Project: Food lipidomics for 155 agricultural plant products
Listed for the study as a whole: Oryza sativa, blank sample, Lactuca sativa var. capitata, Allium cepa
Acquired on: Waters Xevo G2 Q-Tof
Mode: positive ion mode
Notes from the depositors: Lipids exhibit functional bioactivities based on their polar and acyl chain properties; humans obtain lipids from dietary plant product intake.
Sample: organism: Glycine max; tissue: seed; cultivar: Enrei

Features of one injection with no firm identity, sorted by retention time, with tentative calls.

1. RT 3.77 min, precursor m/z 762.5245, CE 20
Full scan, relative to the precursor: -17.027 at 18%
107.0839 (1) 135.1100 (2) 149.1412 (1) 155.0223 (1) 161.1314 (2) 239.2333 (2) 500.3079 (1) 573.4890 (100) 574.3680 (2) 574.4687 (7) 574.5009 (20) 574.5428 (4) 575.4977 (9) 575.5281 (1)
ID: Ion formula probably C40H77NO10P+. This scan alone may not settle the call. Estimated probability 0.88.
Peak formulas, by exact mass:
- m/z 573.4890 C37H65O4+
- m/z 574.4687 C32H64NO7+
- m/z 574.5009 C33H68NO6+
- m/z 574.5428 C34H72NO5+

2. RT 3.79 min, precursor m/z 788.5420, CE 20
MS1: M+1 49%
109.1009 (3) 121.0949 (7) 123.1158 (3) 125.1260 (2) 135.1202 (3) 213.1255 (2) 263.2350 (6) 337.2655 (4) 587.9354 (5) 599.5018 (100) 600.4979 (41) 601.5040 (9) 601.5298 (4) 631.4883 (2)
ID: The ion is C42H79NO10P+. Likely class: Glycerophospholipids. This scan alone may not settle the call. Estimated probability 0.95.
Peak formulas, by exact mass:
- m/z 599.5018 C39H67O4+
- m/z 600.4979 C38H66NO4+

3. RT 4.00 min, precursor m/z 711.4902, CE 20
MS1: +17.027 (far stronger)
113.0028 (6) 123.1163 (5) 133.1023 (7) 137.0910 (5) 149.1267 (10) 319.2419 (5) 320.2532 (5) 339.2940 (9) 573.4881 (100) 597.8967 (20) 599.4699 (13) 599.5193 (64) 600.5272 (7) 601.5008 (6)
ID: [M+H]+ of C40H71O8P; probably CCCCCC=CCC=CCCCCCCCC(=O)OCC(COP(=O)(O)OC)OC(=O)CCCCCCCC=CCC=CCCCCC or a near isomer. Likely class: Glycerophospholipids. This scan alone may not settle the call. Estimated probability 0.71.
Peak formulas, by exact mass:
- m/z 123.1163 C9H15+
- m/z 319.2419 C24H31+
- m/z 573.4881 C37H65O4+
- m/z 599.4699 C38H63O5+
Candidates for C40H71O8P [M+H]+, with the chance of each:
- CCCCCC=CCC=CCCCCCCCC(=O)OCC(COP(=O)(O)OC)OC(=O)CCCCCCCC=CCC=CCCCCC 15%
- CCC=CCC=CCC=CCCCCCCCCCC(=O)OC(COC(=O)CCCCCCCC=CCCCCCC)COP(=O)(O)OC 10%
- CCCCC=CCCCCCCCC(=O)OCC(COP(=O)(O)OC)OC(=O)CCCCCCCCC=CCC=CCC=CCCCCC 3%
- CCC=CCC=CCC=CCCCCCC(=O)OC(COC(=O)CCCCCCCCCC=CCCCCCCCC)COP(=O)(O)OC 3%
- something else 69%

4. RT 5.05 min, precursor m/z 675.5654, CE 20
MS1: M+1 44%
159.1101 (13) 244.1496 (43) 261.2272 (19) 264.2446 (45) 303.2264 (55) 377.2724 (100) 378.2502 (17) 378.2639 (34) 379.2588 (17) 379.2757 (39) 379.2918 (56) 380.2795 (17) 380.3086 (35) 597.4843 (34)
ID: Formula: undetermined. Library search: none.

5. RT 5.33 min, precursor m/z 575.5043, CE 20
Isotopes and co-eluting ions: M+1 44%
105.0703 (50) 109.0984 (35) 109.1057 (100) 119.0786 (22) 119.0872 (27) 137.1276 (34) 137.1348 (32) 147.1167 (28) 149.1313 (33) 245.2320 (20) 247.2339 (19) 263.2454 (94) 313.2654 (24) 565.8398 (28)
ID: Ion formula probably C37H67O4+. This scan alone may not settle the call.

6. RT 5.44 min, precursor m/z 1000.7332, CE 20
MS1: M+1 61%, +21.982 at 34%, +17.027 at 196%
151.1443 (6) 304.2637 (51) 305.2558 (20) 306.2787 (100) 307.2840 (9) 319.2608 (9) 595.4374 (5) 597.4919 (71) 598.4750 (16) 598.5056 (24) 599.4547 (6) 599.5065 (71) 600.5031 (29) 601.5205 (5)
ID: Ion formula probably C59H103NO9P+. Estimated probability 0.71.
Peak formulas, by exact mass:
- m/z 304.2637 C20H34NO+
- m/z 306.2787 C20H36NO+
- m/z 595.4374 C38H59O5+
- m/z 598.5056 C35H68NO6+
- m/z 601.5205 C39H69O4+
Candidates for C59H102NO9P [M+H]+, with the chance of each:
- CCC=CCC=CCC=CCCCCCCCC(=O)OC(COC(=O)CCCCCCCC=CCC=CCCCCC)COP(=O)(O)OCCNC(=O)CCCCCCCC=CCC=CCCCCC 12%
- something else 88%

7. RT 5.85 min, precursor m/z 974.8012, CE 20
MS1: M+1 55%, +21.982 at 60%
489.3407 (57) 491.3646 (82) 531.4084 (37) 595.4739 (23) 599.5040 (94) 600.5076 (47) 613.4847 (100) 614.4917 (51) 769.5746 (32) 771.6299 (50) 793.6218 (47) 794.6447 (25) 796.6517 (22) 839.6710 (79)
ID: Formula: undetermined. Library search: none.

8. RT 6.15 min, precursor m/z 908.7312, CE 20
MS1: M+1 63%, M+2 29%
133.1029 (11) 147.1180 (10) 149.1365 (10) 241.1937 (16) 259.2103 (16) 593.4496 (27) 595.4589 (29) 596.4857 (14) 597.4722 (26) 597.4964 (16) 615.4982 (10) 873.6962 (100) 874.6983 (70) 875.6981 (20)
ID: Ion formula probably C57H98NO7+.
Peak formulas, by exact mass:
- m/z 241.1937 C18H25+
- m/z 595.4589 C35H63O7+
- m/z 596.4857 C35H66NO6+
- m/z 597.4722 C35H65O7+
- m/z 615.4982 C39H67O5+
- m/z 873.6962 C57H93O6+ (loss of H2O + NH3)

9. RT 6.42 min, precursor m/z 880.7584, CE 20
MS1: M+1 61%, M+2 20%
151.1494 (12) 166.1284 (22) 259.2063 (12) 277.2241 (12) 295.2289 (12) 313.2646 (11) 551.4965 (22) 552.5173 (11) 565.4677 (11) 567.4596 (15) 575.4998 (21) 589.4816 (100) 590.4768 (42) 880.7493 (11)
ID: The ion is C53H102NO8+. This scan alone may not settle the call.

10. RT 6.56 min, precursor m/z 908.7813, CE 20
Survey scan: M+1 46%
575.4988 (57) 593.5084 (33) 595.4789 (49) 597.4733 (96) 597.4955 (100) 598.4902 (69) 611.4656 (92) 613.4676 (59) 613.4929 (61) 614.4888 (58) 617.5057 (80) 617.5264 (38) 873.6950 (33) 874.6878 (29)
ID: The ion is C55H106NO8+. This scan alone may not settle the call.

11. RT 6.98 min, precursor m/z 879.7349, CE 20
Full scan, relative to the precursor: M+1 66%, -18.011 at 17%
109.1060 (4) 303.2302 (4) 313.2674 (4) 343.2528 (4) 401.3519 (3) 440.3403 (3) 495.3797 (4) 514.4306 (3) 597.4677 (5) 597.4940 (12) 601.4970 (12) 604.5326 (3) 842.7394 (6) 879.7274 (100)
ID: Formula: undetermined. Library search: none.

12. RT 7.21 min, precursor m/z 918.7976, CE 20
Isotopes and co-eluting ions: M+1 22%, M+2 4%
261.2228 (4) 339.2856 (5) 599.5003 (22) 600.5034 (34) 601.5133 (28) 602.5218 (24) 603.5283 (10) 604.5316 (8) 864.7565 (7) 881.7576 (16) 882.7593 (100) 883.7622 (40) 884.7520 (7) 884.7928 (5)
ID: The ion is C57H106NO7+. The selected precursor is its M+2 isotope peak. Estimated probability 0.98.

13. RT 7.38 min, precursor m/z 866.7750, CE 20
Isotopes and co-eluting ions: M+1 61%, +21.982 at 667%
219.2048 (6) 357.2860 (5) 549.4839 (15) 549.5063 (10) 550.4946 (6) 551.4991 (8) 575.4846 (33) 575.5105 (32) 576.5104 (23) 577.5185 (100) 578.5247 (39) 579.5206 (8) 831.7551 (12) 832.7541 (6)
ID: Ion formula probably C53H104NO7+. Estimated probability 0.89.
Peak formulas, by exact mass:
- m/z 575.4846 C33H67O7+
- m/z 576.5104 C37H68O4+•
- m/z 577.5185 C37H69O4+

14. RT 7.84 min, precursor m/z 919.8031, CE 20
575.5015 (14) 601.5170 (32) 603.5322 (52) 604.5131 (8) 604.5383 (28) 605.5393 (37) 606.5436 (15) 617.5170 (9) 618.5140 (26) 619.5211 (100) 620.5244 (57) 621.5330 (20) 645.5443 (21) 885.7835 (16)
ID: Formula: undetermined. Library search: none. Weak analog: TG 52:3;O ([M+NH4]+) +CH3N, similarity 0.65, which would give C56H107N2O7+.

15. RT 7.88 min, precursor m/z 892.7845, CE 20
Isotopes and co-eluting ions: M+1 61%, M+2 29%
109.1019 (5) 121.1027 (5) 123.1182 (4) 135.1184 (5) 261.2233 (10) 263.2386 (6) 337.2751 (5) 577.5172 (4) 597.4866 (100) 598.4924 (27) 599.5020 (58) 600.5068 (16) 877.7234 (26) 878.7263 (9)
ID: Ion formula probably C55H104NO7+. The selected precursor is its M+2 isotope peak.

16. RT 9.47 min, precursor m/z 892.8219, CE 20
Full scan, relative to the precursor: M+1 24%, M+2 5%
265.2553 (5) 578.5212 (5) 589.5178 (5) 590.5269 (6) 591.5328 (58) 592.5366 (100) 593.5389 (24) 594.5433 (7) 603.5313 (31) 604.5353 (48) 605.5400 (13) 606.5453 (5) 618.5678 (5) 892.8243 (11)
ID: The ion is C56H108NO6+. The selected precursor is its M+2 isotope peak.

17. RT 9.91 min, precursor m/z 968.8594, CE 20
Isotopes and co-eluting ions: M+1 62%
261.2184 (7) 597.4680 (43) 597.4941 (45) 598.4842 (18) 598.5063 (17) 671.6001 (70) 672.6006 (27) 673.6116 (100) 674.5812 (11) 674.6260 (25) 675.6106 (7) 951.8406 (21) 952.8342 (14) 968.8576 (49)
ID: The ion is C62H114NO6+. This scan alone may not settle the call. Estimated probability 0.95.
Peak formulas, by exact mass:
- m/z 598.4842 C38H64NO4+
- m/z 598.5063 C35H68NO6+
- m/z 671.6001 C44H79O4+
- m/z 673.6116 C44H81O4+
- m/z 674.5812 C43H78O5+•
- m/z 674.6260 C40H84NO6+
- m/z 951.8406 C62H111O6+ (loss of NH3)
- m/z 952.8342 C61H110NO6+ (loss of CH4)
- m/z 968.8576 precursor

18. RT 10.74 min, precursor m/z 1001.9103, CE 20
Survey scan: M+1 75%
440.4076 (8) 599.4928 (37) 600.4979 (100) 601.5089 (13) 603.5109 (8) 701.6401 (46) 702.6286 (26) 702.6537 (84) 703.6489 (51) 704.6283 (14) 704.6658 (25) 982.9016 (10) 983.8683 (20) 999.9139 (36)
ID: Ion formula probably C63H121N2O6+. This ion alone may not settle the call. Estimated probability 0.82.
Peak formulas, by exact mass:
- m/z 440.4076 C27H54NO3+
- m/z 601.5089 C38H67NO4+•
- m/z 603.5109 C37H67N2O4+
- m/z 702.6286 C44H82N2O4+•
- m/z 702.6537 C46H86O4+•
- m/z 703.6489 C45H85NO4+•
- m/z 704.6283 C45H84O5+•
- m/z 982.9016 C63H118N2O5+•

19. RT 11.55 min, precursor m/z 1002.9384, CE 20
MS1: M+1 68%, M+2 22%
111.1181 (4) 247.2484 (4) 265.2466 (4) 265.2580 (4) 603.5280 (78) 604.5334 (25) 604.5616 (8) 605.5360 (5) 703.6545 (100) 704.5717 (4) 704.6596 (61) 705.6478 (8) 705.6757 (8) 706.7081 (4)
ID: The ion is C64H124NO6+. This scan alone may not settle the call.
